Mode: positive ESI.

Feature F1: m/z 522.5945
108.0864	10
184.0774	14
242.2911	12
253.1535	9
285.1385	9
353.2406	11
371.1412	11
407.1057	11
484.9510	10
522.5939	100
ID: Tentative composition C36H76N+. This scan alone may not settle the call. It comes off at 1.8 min.

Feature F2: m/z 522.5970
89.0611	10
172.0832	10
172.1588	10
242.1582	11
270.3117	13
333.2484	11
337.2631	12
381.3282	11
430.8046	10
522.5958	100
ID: Tentative composition C36H76N+. It comes off at 1.8 min.

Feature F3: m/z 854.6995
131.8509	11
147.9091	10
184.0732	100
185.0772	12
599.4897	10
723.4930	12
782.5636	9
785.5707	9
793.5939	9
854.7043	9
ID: C50H97NO7P+; most likely C50H96NO7P as [M+H]+. No structure assigned. Class: Glycerophospholipids. It comes off at 2.0 min.
Peak formulas, by exact mass: 184.0732: C5H15NO4P+; 854.7043: C50H97NO7P+ (precursor)

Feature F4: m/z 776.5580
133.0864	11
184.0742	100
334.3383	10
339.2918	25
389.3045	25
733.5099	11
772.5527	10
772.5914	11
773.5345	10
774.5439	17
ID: Tentative composition C45H79NO7P+. It comes off at 2.1 min.
Peak formulas, by exact mass: 184.0742: C5H15NO4P+; 339.2918: C24H37N+•; 389.3045: C25H41O3+

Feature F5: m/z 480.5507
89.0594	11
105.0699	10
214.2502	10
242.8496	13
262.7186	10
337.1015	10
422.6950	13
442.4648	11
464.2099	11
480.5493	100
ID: Tentative composition C33H70N+. This scan alone may not settle the call. It comes off at 2.3 min.

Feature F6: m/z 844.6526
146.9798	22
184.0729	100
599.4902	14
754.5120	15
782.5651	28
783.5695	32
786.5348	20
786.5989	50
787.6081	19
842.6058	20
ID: No confident match or formula. It comes off at 2.5 min.

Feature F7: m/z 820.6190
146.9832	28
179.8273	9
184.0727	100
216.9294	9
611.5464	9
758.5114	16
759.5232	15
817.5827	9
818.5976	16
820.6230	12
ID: Likely the lipid PC O-40:6 (C48H86NO7P, [M+H]+). It comes off at 2.6 min.
Peak formulas, by exact mass: 146.9832: C4H4O4P+; 184.0727: C5H15NO4P+; 820.6230: C48H87NO7P+ (precursor)

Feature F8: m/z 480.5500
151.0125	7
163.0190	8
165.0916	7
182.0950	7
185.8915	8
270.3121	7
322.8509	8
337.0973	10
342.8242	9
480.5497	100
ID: Tentative composition C33H70N+. It comes off at 2.8 min.

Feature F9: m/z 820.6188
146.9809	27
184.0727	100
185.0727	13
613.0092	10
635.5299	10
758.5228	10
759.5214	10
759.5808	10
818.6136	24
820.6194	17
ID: Likely the lipid PC O-40:6 (C48H86NO7P, [M+H]+). It comes off at 2.9 min.
Peak formulas, by exact mass: 184.0727: C5H15NO4P+; 635.5299: C42H69NO3+•

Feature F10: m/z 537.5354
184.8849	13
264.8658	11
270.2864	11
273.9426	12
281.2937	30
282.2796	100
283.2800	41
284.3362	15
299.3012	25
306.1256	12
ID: C34H69N2O2+; most likely C34H68N2O2 as [M+H]+. No structure assigned. Some main peaks are unassigned, so the spectrum may be mixed. It comes off at 3.4 min.

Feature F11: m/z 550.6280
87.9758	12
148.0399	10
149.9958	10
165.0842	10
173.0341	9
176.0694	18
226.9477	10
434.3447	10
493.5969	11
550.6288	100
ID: Tentative composition C38H80N+. It comes off at 3.5 min.

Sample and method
Acquired on: maXis
Sample metadata: run type: blank; method: C18 reversed-phase, positive ESI, maXis qTOF
Data set: Cross Sectional CF Sputum Samples
Tags: cystic fibrosis, sputum
